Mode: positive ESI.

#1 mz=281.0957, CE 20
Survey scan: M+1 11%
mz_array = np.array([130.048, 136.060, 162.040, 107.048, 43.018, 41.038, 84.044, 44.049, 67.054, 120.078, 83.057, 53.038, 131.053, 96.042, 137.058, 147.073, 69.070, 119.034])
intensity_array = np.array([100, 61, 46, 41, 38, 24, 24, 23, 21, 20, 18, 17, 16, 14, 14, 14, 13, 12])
annotation = ["C5H8NO3+", "", "C6H4N5O+", "", "C2H3O+", "C3H5+", "C4H6NO+", "C2H6N+", "C5H7+", "", "", "C4H5+", "", "", "", "", "C5H9+", ""]
Result: Ion formula C10H13N6O4+; adduct and structure open. This scan alone may not settle the call. Estimated probability 0.91. Eluted at 6.0 min.
Possible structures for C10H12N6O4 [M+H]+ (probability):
  3-hydroxy-2-(7H-purin-6-ylcarbamoylamino)butanoic acid, CC(O)C(NC(=O)Nc1ncnc2nc[nH]c12)C(=O)O (24%)
  5-(6-aminopurin-9-yl)-3,4-dihydroxyoxolane-2-carboxamide, NC(=O)C1OC(n2cnc3c(N)ncnc32)C(O)C1O (12%)
  2-(6-diazenylpurin-9-yl)-5-(hydroxymethyl)oxolane-3,4-diol, N=Nc1ncnc2c1ncn2C1OC(CO)C(O)C1O (3%)
  CC(O)C(NC(=O)Nc1ncnc2[nH]ncc12)C(=O)O (3%)
  other (58%)

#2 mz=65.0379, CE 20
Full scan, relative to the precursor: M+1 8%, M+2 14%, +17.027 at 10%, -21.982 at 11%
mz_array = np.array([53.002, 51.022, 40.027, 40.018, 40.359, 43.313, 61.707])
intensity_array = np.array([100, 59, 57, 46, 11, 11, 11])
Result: Ion formula C5H5+; adduct and structure open. Possibly formed in the source. Much of the strong signal is not assigned to this ion. Eluted at 6.0 min.

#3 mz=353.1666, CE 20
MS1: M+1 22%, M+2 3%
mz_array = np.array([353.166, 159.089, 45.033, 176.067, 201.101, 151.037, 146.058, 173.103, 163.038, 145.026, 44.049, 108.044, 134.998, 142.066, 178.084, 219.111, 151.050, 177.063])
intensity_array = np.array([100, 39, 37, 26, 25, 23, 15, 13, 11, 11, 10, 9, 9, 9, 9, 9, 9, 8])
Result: Mass differences fit C6H12O6 to 173.103. By mass alone: 45.033 C2H5O+, 44.049 C2H6N+. Tentative formulas, best first: C17H25N2O6+ (score 0.11, explains 92%). Eluted at 6.0 min.

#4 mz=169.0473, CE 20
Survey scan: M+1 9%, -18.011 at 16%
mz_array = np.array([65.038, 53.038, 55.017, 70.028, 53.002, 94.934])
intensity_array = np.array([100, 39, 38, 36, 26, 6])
annotation = ["C5H5+", "C4H5+", "C3H3O+", "", "C3HO+", ""]
Result: Tentative composition C8H9O4+. Estimated probability 0.67. Eluted at 6.0 min.
Possible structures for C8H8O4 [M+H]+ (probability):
  O=C(O)COc1ccc(O)cc1 (11%)
  6-(hydroxymethyl)-1,3-benzodioxol-4-ol, OCc1cc(O)c2c(c1)OCO2 (3%)
  other (86%)

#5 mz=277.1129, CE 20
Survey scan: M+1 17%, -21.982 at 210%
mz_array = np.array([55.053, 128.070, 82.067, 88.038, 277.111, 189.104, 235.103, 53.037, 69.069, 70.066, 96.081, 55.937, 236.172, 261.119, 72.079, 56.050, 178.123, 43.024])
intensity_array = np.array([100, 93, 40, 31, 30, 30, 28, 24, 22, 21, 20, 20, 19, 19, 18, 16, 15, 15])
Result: Mass differences fit C2H2O to 235.103. By mass alone: 96.081 C6H10N+, 88.038 C3H6NO2+, 82.067 C5H8N+, 72.079 C4H10N+, 70.066 C4H8N+, 69.069 C5H9+, 56.050 C3H6N+, 55.053 C4H7+. Often a marker: 70.066 (proline immonium); isomers are possible. Eluted at 6.0 min.

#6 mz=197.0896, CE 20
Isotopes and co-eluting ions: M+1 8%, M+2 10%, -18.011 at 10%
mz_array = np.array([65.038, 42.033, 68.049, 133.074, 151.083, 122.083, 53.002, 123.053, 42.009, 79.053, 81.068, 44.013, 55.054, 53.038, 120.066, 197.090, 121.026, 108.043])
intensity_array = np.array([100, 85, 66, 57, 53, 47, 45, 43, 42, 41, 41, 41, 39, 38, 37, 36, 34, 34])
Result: Mass differences fit CH2O2 to 151.083, CH2O2 + H2O to 133.074, C5H7NO3 to 68.049. Tentative formulas, best first: C9H13N2O3+ (score 0.71, explains 81%). The first would be C9H12N2O3 as [M+H]+. Assuming C9H13N2O3+: main product ions: 133.074 C8H9N2+, 120.066 C4H10NO3+, 108.043 C6H6NO+, 81.068 C6H9+, 79.053 C6H7+, 68.049 C4H6N+, 65.038 C5H5+, 55.054 C4H7+, 53.038 C4H5+, 53.002 C3HO+, 44.013 CH2NO+, 42.033 C2H4N+. Eluted at 6.1 min.

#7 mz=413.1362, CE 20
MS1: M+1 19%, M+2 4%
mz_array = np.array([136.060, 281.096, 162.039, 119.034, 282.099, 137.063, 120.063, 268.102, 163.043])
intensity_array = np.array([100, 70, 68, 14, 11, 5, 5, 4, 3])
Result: Likely N6-Threonylcarbamoyladenosine, CC(O)C(NC(=O)Nc1ncnc2c1ncn2C1OC(CO)C(O)C1O)C(=O)O (C15H20N6O8, [M+H]+). Class: Purine nucleosides. Estimated probability 0.75. Eluted at 6.1 min.
Possible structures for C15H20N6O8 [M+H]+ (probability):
  N6-Threonylcarbamoyladenosine, CC(O)C(NC(=O)Nc1ncnc2c1ncn2C1OC(CO)C(O)C1O)C(=O)O (75%)
  other (25%)

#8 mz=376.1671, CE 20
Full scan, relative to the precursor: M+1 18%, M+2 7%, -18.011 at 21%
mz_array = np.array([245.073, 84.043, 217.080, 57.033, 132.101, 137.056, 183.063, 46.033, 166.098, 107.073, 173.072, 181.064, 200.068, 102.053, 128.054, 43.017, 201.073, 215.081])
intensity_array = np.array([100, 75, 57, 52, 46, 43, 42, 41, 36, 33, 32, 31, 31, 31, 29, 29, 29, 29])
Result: By mass alone: 102.053 C4H8NO2+, 57.033 C3H5O+, 43.017 C2H3O+. Tentative formulas, best first: C19H26N3O3S+ (score 0.39, explains 90%). Eluted at 6.1 min.

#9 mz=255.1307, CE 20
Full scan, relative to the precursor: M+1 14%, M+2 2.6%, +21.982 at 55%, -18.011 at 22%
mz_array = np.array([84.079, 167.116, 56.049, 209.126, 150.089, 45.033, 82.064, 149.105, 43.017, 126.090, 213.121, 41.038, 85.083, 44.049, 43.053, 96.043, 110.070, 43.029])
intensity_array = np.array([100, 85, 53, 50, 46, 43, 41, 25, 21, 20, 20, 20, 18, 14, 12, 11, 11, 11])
annotation = ["C5H10N+", "C9H15N2O+ loss of C3H4O3", "C3H6N+", "C11H17N2O2+ loss of CH2O2", "C9H12NO+", "C2H5O+", "C5H8N+", "C9H13N2+", "C2H3O+", "C7H12NO+", "C10H17N2O3+ loss of C2H2O", "C3H5+", "", "C2H6N+", "C3H7+", "C5H6NO+", "", ""]
Result: Ion formula C12H19N2O4+; adduct and structure open. This scan alone may not settle the call. Estimated probability 0.95. Eluted at 6.1 min.

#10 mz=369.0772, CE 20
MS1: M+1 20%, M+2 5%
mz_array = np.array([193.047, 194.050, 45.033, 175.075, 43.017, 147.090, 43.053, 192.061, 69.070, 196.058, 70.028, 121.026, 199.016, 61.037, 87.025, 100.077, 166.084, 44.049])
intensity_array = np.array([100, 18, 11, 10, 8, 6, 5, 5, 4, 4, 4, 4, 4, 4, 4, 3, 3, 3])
annotation = ["C10H9O4+", "", "C2H5O+", "C11H11O2+", "C2H3O+", "", "C3H7+", "", "C5H9+", "", "", "C7H5O2+", "", "", "", "", "", ""]
Result: Tentative composition C16H17O10+. This scan alone may not settle the call. Estimated probability 0.79. Eluted at 6.1 min.
Possible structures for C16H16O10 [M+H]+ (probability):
  Cc1cc(=O)oc2c(OC3OC(C(=O)O)C(O)C(O)C3O)c(O)ccc12 (7%)
  O=C(O)C1OC(Oc2ccc3cc(CO)oc(=O)c3c2)C(O)C(O)C1O (4%)
  other (89%)

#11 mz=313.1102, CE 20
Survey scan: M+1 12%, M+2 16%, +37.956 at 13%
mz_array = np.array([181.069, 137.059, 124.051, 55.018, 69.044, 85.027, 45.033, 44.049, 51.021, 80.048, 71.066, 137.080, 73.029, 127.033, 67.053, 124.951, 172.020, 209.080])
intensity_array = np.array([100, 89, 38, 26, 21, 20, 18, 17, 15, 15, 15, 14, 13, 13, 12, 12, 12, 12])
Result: Mass differences fit C5H8O4 to 181.069, C6H8O6 to 137.080. By mass alone: 73.029 C3H5O2+, 69.044 C3H5N2+, 55.018 C3H3O+, 45.033 C2H5O+, 44.049 C2H6N+. Tentative formulas, best first: C16H17N4OS+ (score 0.32, explains 88%). Eluted at 6.1 min.

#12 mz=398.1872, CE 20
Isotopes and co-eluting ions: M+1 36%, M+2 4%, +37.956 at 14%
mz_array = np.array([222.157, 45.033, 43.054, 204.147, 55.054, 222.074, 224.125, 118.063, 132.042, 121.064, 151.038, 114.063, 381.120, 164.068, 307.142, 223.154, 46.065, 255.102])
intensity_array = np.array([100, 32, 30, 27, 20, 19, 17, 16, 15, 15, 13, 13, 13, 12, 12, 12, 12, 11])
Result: Mass differences fit C6H8O6 to 222.157. By mass alone: 55.054 C4H7+, 46.065 C2H8N+, 45.033 C2H5O+, 43.054 C3H7+. Eluted at 6.1 min.

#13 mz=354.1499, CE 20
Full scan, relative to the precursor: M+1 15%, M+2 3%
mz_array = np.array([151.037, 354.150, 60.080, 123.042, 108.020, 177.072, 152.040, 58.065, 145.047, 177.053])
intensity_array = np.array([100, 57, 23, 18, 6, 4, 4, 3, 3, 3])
annotation = ["C8H7O3+", "C17H24NO7+ (precursor)", "C3H10N+", "C7H7O2+", "", "", "", "", "", ""]
Result: C17H24NO7+; most likely C17H23NO7 as [M+H]+. No structure assigned. Estimated probability 0.72. Eluted at 6.1 min.

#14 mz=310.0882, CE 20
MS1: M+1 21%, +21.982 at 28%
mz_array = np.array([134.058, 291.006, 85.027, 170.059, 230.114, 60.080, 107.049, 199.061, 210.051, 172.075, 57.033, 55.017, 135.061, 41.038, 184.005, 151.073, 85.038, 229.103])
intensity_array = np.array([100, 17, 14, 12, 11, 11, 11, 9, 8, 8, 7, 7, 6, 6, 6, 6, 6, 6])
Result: Mass differences fit C6H8O6 to 134.058. By mass alone: 85.038 C3H5N2O+, 60.080 C3H10N+, 57.033 C3H5O+, 55.017 C3H3O+, 41.038 C3H5+. Eluted at 6.1 min.

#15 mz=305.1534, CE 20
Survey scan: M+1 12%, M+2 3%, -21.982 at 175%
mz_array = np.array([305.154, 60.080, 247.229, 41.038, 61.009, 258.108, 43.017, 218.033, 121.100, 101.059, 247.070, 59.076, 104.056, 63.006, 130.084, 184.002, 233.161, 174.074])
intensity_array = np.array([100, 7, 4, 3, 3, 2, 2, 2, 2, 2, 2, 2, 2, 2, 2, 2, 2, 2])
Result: By mass alone: 60.080 C3H10N+, 43.017 C2H3O+, 41.038 C3H5+. Eluted at 6.1 min.

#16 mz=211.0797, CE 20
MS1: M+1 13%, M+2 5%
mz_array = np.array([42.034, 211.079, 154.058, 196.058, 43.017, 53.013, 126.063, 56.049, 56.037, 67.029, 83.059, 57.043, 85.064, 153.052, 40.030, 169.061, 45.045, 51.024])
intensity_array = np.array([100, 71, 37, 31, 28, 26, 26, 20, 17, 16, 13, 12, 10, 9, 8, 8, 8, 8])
annotation = ["C2H4N+", "C8H11N4O3+ (precursor)", "", "", "C2H3O+", "C2HN2+", "", "C3H6N+", "", "C3H3N2+", "C4H7N2+", "C2H5N2+", "C5H9O+", "", "", "C7H9N2O3+ loss of CH2N2", "", "C4H3+"]
Result: Tentatively 1,3,7-trimethyluric acid, Cn1c(=O)c2c(nc(O)n2C)n(C)c1=O (C8H10N4O3, [M+H]+). Estimated probability 0.61. Eluted at 6.1 min.
Possible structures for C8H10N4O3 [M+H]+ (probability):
  1,3,7-trimethyluric acid, Cn1c(=O)c2c(nc(O)n2C)n(C)c1=O (61%)
  1,3,9-trimethyluric acid, Cn1c(=O)c2[nH]c(=O)n(C)c2n(C)c1=O (14%)
  1,7,9-trimethyl-3H-purine-2,6,8-trione, Cn1c(=O)[nH]c2c(c1=O)n(C)c(=O)n2C (5%)
  other (20%)

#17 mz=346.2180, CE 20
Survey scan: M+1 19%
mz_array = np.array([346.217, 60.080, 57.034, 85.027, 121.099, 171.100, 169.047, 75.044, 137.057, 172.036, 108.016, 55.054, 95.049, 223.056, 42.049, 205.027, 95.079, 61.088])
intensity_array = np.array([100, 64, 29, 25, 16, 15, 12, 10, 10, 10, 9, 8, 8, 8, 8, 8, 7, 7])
annotation = ["C17H32NO6+ (precursor)", "C3H10N+", "C3H5O+", "C4H5O2+", "C9H13+", "C9H15O3+", "C8H9O4+", "C3H7O2+", "C8H9O2+", "", "", "C4H7+", "C6H7O+", "", "", "", "", ""]
Result: Tentative composition C17H32NO6+. This scan alone may not settle the call. Estimated probability 0.70. Eluted at 6.1 min.

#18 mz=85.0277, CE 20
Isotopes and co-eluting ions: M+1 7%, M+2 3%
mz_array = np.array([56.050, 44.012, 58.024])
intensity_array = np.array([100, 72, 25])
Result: Tentative composition C4H5O2+. Possibly formed in the source. Much of the strong signal is not assigned to this ion. Eluted at 6.1 min.

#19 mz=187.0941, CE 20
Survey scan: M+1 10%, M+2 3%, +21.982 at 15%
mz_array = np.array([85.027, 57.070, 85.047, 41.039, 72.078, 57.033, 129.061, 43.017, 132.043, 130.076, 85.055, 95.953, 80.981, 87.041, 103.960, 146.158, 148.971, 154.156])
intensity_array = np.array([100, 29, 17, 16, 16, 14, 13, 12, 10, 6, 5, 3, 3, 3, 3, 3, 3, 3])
annotation = ["C4H5O2+", "C4H9+", "", "C3H5+", "", "C3H5O+", "", "C2H3O+", "", "", "", "", "", "", "", "", "", ""]
Result: Tentative composition C9H15O4+. This scan alone may not settle the call. Estimated probability 0.88. Eluted at 6.1 min.

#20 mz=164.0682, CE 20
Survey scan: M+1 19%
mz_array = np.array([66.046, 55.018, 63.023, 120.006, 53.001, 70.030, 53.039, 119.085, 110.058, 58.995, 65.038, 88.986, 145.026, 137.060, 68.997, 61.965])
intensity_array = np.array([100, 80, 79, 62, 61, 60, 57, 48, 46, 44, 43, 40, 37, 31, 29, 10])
annotation = ["", "C3H3O+", "C5H3+", "", "C3HO+", "C3H4NO+ loss of C6H6O", "C4H5+", "", "C6H8NO+ loss of C3H2O", "", "C5H5+ loss of C4H5NO2", "", "", "C8H9O2+ loss of HCN", "C3HO2+ loss of C6H9N", ""]
Result: Tentative composition C9H10NO2+. This scan alone may not settle the call. Estimated probability 0.84. Eluted at 6.2 min.

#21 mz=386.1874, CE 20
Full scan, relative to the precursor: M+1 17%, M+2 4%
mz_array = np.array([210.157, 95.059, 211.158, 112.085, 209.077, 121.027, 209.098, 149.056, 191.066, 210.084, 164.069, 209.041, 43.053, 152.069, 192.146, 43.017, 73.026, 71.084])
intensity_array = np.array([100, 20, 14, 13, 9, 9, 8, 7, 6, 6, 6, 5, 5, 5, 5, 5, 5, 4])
annotation = ["C11H20N3O+", "C5H7N2+", "", "C5H10N3+", "", "C7H5O2+", "", "C4H9N2O4+", "C6H11N2O5+", "", "C9H10NO2+", "", "C3H7+", "C8H10NO2+", "", "C2H3O+", "", "C5H11+"]
Result: C17H28N3O7+; most likely C17H27N3O7 as [M+H]+. No structure assigned. Class: Organooxygen compounds. This scan alone may not settle the call. Estimated probability 0.75. Eluted at 6.2 min.
Possible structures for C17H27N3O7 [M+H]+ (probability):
  CCCCCC(=O)NCCc1cncn1C1OC(C(=O)O)C(O)C(O)C1O (in silico) (15%)
  other (85%)

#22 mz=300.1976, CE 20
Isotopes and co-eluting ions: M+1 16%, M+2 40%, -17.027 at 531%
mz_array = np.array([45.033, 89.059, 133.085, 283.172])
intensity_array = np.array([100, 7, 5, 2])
annotation = ["C2H5O+", "C4H9O2+ (*CCOCCO)", "C6H13O3+ (*CCOCCOCCO)", ""]
Result: Likely Hexaethylene glycol, OCCOCCOCCOCCOCCOCCO (C12H26O7, [M+NH4]+). Estimated probability 0.88. Eluted at 6.2 min.
Possible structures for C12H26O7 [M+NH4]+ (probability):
  Hexaethylene glycol, OCCOCCOCCOCCOCCOCCO (88%)
  other (12%)

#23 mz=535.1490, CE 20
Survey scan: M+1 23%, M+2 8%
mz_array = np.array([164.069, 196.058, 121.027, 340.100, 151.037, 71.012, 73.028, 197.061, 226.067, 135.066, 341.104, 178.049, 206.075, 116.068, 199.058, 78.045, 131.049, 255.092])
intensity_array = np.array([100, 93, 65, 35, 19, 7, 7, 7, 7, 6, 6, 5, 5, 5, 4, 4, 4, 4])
annotation = ["C9H10NO2+", "C9H10NO4+", "C7H5O2+", "C15H18NO8+", "C8H7O3+", "C3H3O2+", "C3H5O2+", "", "", "C5H11O4+", "", "C9H8NO3+", "", "", "C9H11O5+", "", "", ""]
Result: Tentative composition C24H27N2O12+. Estimated probability 0.68. Eluted at 6.2 min.

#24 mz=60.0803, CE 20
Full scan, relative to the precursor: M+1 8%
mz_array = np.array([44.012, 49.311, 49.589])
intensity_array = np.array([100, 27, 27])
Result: Tentative composition C3H10N+. Possibly formed in the source. Much of the strong signal is not assigned to this ion. Eluted at 6.2 min.

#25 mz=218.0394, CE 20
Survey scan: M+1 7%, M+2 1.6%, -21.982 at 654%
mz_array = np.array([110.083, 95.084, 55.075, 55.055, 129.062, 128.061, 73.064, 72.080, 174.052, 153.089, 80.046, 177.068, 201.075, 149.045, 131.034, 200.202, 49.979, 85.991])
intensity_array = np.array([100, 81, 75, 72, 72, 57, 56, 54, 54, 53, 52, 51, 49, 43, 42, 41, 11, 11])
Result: Tentative composition C9H9NNaO4+. This ion alone may not settle the call. Much of the strong signal is not assigned to this ion. Eluted at 6.2 min.

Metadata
Sample origin: Homo sapiens
Mass spectrometer: Bruker TIMS tof MS
Preparation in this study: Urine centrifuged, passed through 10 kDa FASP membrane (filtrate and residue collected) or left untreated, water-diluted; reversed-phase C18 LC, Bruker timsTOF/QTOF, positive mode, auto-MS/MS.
Sample metadata: extract: FASP filtrate; material: urine; factor: Metabolite peak Area; chromatography: Reversed phase; Bruker Intensity Solo 1.8 C18-2 (2.1 × 100 mm 1.8 μm 90 Å); sample source: Urine
Dataset: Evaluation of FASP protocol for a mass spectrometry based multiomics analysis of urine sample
